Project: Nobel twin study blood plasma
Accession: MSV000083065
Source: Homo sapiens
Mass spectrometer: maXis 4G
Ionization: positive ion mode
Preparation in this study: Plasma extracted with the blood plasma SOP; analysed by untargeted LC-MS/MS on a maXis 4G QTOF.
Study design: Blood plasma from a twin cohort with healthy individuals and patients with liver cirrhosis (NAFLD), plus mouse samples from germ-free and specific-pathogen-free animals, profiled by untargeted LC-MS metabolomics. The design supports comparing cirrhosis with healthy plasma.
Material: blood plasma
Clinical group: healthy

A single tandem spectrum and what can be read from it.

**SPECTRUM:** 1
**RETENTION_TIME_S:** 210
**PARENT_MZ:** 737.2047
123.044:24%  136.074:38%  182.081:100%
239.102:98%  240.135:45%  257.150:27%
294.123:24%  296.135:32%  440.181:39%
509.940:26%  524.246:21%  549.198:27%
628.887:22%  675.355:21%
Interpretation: Low-mass fragments fit 123.044 C7H7O2+. No confident formula. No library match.
